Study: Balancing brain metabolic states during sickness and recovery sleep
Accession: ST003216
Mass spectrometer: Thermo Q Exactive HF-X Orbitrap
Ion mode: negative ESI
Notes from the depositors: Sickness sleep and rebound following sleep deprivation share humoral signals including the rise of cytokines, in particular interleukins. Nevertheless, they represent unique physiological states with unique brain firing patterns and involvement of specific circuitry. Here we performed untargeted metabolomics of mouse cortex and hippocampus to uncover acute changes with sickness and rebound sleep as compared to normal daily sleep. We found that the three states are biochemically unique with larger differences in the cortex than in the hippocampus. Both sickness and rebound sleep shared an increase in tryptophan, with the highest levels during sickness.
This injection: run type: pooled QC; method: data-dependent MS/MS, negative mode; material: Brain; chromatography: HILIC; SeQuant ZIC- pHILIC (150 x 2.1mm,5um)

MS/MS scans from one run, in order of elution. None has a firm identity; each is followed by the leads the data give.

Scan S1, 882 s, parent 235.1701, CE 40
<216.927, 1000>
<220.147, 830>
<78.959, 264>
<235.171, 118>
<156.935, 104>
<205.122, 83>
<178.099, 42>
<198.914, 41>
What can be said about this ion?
Ion C15H23O2-, likely [M-H]- of C15H24O2; structure open. The spectrum may be mixed.

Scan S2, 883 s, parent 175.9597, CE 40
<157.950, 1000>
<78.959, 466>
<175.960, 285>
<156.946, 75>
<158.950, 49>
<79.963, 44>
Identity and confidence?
Composition CH5O6P2-; not identified further. The selected precursor is its M+1 isotope peak.

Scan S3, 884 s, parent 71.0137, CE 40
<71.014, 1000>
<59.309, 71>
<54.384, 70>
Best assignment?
Composition C3H3O2-; not identified further. May be an in-source fragment.

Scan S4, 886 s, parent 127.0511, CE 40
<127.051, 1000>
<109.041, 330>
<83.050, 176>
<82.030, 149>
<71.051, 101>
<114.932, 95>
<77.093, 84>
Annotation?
Tentatively Pyroglutamic acid amide, NC(=O)C1CCC(=O)N1 (C5H8N2O2, [M-H]-). Estimated probability 0.57.
Ranked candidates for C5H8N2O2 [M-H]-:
- Pyroglutamic acid amide, NC(=O)C1CCC(=O)N1 (0.57)
- 2-hydroxy-5-methyl-2,3-dihydro-1H-pyrimidin-4-one, CC1=CNC(O)NC1=O (0.07)
- not listed (0.36)
Peak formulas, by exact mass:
- 127.051 = C5H7N2O2- precursor
- 109.041 = C5H5N2O- (loss of H2O)
- 82.030 = C4H4NO- (loss of CH3NO)
- 71.051 = C4H7O- (loss of CN2O)

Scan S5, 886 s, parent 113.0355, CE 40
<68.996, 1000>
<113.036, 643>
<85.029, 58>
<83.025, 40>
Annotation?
Ion C4H5N2O2-, likely [M-H]- of C4H6N2O2; structure open. Much of the strong signal is not assigned to this ion. The spectrum may be mixed.

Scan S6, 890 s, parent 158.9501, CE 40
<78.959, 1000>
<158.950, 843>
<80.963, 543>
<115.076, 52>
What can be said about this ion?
Likely inorganic or metal-containing ion. Estimated probability 0.80. The spectrum may be mixed.

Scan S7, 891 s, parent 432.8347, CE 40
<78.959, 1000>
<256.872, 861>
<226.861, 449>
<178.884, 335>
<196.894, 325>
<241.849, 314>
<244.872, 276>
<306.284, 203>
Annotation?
Likely inorganic or metal-containing ion. Estimated probability 0.80.

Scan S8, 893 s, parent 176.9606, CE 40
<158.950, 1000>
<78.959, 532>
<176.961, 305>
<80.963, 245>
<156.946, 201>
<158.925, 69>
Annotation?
Likely inorganic or metal-containing ion. Estimated probability 0.80.

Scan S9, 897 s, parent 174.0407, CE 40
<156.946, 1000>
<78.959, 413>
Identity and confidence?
Best ion formula, uncertain: C6H8NO5-. Much of the strong signal is not assigned to this ion.

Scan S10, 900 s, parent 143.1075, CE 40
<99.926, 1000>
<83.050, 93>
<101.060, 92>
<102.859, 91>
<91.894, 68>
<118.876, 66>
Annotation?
Ion C8H15O2-, likely [M-H]- of C8H16O2; structure open. Much of the strong signal is not assigned to this ion.

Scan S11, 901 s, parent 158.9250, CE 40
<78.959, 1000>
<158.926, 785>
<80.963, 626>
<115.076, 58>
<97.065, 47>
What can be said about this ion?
Likely inorganic or metal-containing ion. Estimated probability 0.80. The spectrum may be mixed.

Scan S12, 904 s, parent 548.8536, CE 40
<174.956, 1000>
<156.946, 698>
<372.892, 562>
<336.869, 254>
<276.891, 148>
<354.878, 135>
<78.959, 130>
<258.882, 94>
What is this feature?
Likely inorganic or metal-containing ion. Estimated probability 0.80. The spectrum may be mixed.

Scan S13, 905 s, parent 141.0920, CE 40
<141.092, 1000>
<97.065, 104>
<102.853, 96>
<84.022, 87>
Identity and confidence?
Ion C8H13O2-, likely [M-H]- of C8H14O2; structure open. Estimated probability 0.85.
Peak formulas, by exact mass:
- 141.092 = C8H13O2- precursor
- 97.065 = C6H9O- (loss of C2H4O)

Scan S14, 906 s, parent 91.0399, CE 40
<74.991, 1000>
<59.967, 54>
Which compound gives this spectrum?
Best ion formula, uncertain: C3H7O3-. This ion alone may not settle the call. Much of the strong signal is not assigned to this ion. The spectrum may be mixed.

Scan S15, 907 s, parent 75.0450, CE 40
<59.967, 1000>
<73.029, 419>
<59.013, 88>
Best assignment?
Ion C3H7O2-, likely [M-H]- of C3H8O2; structure open. The spectrum may be mixed.

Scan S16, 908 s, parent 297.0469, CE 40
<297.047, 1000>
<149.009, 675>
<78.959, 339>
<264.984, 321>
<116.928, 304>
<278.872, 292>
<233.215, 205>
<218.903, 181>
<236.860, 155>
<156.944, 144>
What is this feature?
Best ion formula, uncertain: C12H14N2O3PS-. Much of the strong signal is not assigned to this ion.

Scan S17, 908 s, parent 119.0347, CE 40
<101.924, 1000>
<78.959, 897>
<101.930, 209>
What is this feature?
Best ion formula, uncertain: C4H7O4-. The spectrum may be mixed.

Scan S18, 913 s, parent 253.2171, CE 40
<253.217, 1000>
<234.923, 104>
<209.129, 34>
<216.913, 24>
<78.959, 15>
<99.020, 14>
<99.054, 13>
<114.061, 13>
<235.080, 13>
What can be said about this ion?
Best ion formula, uncertain: C16H29O2-.

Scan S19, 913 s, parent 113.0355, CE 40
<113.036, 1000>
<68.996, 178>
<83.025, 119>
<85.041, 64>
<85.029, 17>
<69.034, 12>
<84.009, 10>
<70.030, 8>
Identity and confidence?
Ion C4H5N2O2-, likely [M-H]- of C4H6N2O2; structure open. Estimated probability 0.73.
Ranked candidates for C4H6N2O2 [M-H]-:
- 1,6-dihydropyrimidine-2,6-diol, OC1=NC=CC(O)N1 (0.20)
- 4-(hydroxymethyl)-1,3-dihydroimidazol-2-one, O=c1[nH]cc(CO)[nH]1 (0.04)
- not listed (0.76)
Peak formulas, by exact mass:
- 113.036 = C4H5N2O2- precursor
- 85.041 = C3H5N2O- (loss of CO)
- 84.009 = C3H2NO2- (loss of CH3N)
- 83.025 = C3H3N2O- (loss of CH2O)
- 70.030 = C3H4NO- (loss of HNCO)

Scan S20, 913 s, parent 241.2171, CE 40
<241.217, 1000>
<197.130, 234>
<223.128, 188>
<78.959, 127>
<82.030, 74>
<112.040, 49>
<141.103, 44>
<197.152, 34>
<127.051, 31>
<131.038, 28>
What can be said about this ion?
Best ion formula, uncertain: C15H29O2-. The spectrum may be mixed.

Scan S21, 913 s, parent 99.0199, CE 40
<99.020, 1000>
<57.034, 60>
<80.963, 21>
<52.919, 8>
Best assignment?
Best ion formula, uncertain: C3H3N2O2-.

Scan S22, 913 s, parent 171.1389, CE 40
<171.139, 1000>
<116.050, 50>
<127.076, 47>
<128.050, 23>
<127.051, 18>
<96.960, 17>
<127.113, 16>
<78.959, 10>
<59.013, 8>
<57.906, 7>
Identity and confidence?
Ion C10H19O2-, likely [M-H]- of C10H20O2; structure open.

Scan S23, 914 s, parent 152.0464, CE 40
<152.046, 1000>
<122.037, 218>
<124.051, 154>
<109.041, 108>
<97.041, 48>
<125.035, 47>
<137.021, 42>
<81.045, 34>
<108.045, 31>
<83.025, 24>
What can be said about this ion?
Ion C6H6N3O2-, likely [M-H]- of C6H7N3O2; structure open. Estimated probability 0.72.
Ranked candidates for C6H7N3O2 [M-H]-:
- 1,2,3,4-tetrahydropyrrolo[3,4-b]pyrazine-5,7-dione, O=C1NC(=O)C2=C1NCCN2 (0.14)
- N-methyl-N-(2-oxo-1H-pyrimidin-5-yl)formamide, CN(C=O)c1cnc(=O)[nH]c1 (0.04)
- N-[2-(hydroxymethyl)pyrimidin-5-yl]formamide, O=CNc1cnc(CO)nc1 (0.03)
- not listed (0.79)
Peak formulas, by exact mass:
- 152.046 = C6H6N3O2- precursor
- 125.035 = C5H5N2O2- (loss of HCN)
- 124.051 = C5H6N3O- (loss of CO)
- 109.041 = C5H5N2O- (loss of HNCO)
- 97.041 = C4H5N2O- (loss of C2HNO)
- 83.025 = C3H3N2O- (loss of C3H3NO)
- 81.045 = C4H5N2- (loss of C2HNO2)

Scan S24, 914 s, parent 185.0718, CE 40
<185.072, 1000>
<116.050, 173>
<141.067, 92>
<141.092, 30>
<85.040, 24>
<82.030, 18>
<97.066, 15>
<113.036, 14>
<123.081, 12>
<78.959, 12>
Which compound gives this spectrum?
Ion C11H9N2O-, likely [M-H]- of C11H10N2O; structure open. Estimated probability 0.85.
Peak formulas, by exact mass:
- 185.072 = C11H9N2O- precursor
- 116.050 = C8H6N- (loss of C3H3NO)
- 85.040 = C3H5N2O-
- 82.030 = C4H4NO-

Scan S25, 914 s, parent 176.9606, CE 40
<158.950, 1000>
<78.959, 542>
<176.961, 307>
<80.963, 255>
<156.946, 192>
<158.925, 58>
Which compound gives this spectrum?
Likely inorganic or metal-containing ion. Estimated probability 0.80.

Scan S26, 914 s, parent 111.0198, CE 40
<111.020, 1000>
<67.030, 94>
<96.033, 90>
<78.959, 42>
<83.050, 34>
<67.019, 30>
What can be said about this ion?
Ion C4H3N2O2-, likely [M-H]- of C4H4N2O2; structure open. The spectrum may be mixed.

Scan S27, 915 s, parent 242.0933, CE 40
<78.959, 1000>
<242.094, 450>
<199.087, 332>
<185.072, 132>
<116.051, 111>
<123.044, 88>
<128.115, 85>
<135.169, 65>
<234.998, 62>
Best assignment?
Neutral losses: HNCO to 199.087. By mass alone: 116.051 C8H6N-.

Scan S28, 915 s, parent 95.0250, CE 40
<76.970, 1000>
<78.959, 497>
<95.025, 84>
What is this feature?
Best ion formula, uncertain: C4H3N2O-. Much of the strong signal is not assigned to this ion. The spectrum may be mixed.

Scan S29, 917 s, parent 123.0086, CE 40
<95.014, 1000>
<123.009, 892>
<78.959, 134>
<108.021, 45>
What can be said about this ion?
Ion C6H3O3-, likely [M-H]- of C6H4O3; structure open. Estimated probability 0.87. The spectrum may be mixed.
Ranked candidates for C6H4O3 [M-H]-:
- Hydroxy-1,4-benzoquinone, O=C1C=CC(=O)C(O)=C1 (0.38)
- 6-oxopyran-2-carbaldehyde, O=Cc1cccc(=O)o1 (0.09)
- 6-oxopyran-3-carbaldehyde, O=Cc1ccc(=O)oc1 (0.09)
- not listed (0.44)
Peak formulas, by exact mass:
- 123.009 = C6H3O3- precursor
- 95.014 = C5H3O2- (loss of CO)

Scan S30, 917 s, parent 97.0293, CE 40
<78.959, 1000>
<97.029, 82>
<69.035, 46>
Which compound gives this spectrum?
Best ion formula, uncertain: C5H5O2-. This ion alone may not settle the call. Much of the strong signal is not assigned to this ion. The spectrum may be mixed.

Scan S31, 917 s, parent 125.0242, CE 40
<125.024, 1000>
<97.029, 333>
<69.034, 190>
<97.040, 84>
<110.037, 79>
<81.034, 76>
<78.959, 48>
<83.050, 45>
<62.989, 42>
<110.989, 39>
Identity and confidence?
Best ion formula, uncertain: C6H5O3-. This ion alone may not settle the call. Estimated probability 0.72.
Peak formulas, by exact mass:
- 125.024 = C6H5O3- precursor
- 97.029 = C5H5O2- (loss of CO)
- 81.034 = C5H5O- (loss of CO2)
- 69.034 = C4H5O- (loss of C2O2)

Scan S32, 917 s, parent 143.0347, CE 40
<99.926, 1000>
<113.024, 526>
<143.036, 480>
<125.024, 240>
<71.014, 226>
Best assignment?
Composition C6H7O4-; not identified further. The spectrum may be mixed.

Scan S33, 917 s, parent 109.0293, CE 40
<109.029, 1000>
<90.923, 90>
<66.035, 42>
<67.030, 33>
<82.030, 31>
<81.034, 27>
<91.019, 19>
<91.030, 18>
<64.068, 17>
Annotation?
Ion C6H5O2-, likely [M-H]- of C6H6O2; structure open. The spectrum may be mixed.

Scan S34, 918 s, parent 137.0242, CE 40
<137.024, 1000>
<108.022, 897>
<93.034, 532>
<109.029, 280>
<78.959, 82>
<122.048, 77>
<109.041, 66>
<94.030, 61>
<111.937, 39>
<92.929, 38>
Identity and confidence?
Tentatively 3,4-Dihydroxybenzaldehyde, O=Cc1ccc(O)c(O)c1 or a related isomer (C7H6O3, [M-H]-). Estimated probability 0.54. The spectrum may be mixed.
Ranked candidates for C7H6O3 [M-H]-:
- 3,4-Dihydroxybenzaldehyde, O=Cc1ccc(O)c(O)c1 (0.36)
- 4,5-dihydroxycyclohepta-2,4,6-trien-1-one, O=c1ccc(O)c(O)cc1 (0.07)
- 2,3-Dihydroxybenzaldehyde, O=Cc1cccc(O)c1O (0.07)
- 3,4-dihydroxycyclohepta-2,4,6-trien-1-one, O=c1cccc(O)c(O)c1 (0.06)
- 3H-1,2-benzodioxol-7-ol, Oc1cccc2c1OOC2 (0.04)
- not listed (0.40)
Peak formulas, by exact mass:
- 137.024 = C7H5O3- precursor
- 109.029 = C6H5O2- (loss of CO)
- 108.022 = C6H4O2-•
- 93.034 = C6H5O- (loss of CO2)
